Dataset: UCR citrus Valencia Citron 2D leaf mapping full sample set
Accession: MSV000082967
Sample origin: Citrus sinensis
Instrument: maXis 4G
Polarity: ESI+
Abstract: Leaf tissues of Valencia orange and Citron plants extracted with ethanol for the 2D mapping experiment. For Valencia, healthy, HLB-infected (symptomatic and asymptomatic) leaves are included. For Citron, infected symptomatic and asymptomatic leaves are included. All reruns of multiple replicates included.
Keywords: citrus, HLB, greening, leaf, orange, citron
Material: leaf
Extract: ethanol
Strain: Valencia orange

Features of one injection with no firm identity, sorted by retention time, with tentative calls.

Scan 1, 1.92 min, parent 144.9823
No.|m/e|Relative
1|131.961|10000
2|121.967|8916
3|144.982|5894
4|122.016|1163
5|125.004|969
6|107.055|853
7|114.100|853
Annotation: Reads as inorganic or metal-containing ion. Estimated probability 0.80.

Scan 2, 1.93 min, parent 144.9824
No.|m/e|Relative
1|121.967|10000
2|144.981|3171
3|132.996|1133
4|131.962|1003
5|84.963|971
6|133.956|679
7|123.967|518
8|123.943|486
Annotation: Reads as inorganic or metal-containing ion. Estimated probability 0.80.

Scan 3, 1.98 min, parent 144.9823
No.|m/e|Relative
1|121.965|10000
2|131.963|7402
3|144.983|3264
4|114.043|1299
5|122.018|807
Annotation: Ion formula probably C5H2N2NaS+. This scan alone may not settle the call. Much of the strong signal is not assigned to this ion.

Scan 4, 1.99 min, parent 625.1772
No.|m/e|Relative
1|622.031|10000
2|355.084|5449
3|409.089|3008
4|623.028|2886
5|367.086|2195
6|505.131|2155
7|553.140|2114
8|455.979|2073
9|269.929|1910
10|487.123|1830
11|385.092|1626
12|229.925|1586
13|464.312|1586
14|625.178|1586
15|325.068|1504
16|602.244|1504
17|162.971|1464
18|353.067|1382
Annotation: Composition C28H33O16+; not identified further. Much of the strong signal is not assigned to this ion.

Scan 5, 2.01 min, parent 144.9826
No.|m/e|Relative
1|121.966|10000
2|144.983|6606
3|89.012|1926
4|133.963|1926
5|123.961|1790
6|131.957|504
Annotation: Composition C5H2N2NaS+; not identified further. Much of the strong signal is not assigned to this ion.

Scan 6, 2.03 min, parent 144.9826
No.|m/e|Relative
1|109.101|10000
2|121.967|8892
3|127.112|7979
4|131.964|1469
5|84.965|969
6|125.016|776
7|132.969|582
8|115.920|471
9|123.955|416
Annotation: Ion formula probably C5H2N2NaS+. Much of the strong signal is not assigned to this ion.

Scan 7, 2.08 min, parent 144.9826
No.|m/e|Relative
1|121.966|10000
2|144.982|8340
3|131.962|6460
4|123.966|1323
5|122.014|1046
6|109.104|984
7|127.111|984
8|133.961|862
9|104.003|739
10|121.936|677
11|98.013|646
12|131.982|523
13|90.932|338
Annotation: Reads as inorganic or metal-containing ion. Estimated probability 0.80.

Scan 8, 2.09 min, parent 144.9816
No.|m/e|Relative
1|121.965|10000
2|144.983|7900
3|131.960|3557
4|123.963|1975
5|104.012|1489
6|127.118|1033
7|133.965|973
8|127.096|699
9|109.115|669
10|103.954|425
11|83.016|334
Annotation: Reads as inorganic or metal-containing ion. Estimated probability 0.80.

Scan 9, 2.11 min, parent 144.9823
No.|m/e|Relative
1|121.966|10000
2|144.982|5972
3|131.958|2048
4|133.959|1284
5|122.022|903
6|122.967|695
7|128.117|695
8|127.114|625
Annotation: Ion formula probably C5H2N2NaS+. This scan alone may not settle the call. Much of the strong signal is not assigned to this ion.

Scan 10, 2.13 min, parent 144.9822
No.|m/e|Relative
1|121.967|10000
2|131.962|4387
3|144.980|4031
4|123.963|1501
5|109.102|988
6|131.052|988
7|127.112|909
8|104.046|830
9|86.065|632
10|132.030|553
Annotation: Reads as inorganic or metal-containing ion. Estimated probability 0.80.

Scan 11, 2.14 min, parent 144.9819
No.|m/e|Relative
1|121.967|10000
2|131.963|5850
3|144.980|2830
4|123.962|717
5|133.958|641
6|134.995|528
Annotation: Reads as inorganic or metal-containing ion. Estimated probability 0.80.

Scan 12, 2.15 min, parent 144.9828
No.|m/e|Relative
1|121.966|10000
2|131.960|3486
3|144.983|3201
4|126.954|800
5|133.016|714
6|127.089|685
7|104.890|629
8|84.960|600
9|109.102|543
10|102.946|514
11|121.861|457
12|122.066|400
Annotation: Ion formula probably C5H2N2NaS+. Much of the strong signal is not assigned to this ion.

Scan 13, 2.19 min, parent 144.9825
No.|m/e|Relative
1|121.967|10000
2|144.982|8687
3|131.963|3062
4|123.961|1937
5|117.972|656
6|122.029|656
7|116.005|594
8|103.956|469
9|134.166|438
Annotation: Reads as inorganic or metal-containing ion. Estimated probability 0.80.

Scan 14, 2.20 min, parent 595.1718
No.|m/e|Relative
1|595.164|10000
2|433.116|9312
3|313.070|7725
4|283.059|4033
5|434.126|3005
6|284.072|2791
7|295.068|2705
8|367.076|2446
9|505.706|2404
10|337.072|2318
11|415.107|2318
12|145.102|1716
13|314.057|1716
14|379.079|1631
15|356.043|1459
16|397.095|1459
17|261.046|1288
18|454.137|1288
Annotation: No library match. Formula: undetermined. Mass differences fit C6H10O5 to 433.116, C6H12O6 to 415.107.

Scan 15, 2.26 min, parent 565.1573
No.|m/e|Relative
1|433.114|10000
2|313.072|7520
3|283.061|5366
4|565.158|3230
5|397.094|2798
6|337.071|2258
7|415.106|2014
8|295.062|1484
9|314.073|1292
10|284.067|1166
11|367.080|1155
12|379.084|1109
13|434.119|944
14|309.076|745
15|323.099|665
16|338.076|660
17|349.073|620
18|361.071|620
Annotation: [M+H]+ of C26H28O14; a weak lead is O=c1cc(-c2ccc(O)cc2)oc2c(C3OC(CO)C(O)C(O)C3OC3OC(CO)C(O)C3O)c(O)cc(O)c12 or something close to it. Estimated probability 0.52.
Structure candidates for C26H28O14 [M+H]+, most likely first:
- Isovitexin 2''-O-arabinoside, O=c1cc(-c2ccc(O)cc2)oc2cc(O)c(C3OC(CO)C(O)C(O)C3OC3OCC(O)C(O)C3O)c(O)c12, p=0.10
- O=c1cc(-c2ccc(O)cc2)oc2c(C3OC(CO)C(O)C(O)C3OC3OCC(O)C(O)C3O)c(O)cc(O)c12, p=0.06
- O=c1cc(-c2ccc(O)cc2)oc2c(C3OC(CO)C(O)C(O)C3OC3OC(CO)C(O)C3O)c(O)cc(O)c12, p=0.04
- other, p=0.80
Peaks:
- m/z 565.158 precursor
- m/z 433.114 C21H21O10+
- m/z 415.106 C14H23O14+
- m/z 379.084 C14H19O12+
- m/z 367.080 C20H15O7+
- m/z 349.073 C13H17O11+
- m/z 337.071 C19H13O6+
- m/z 323.099 C12H19O10+
- m/z 313.072 C17H13O6+
- m/z 309.076 C18H13O5+
- m/z 283.061 C16H11O5+
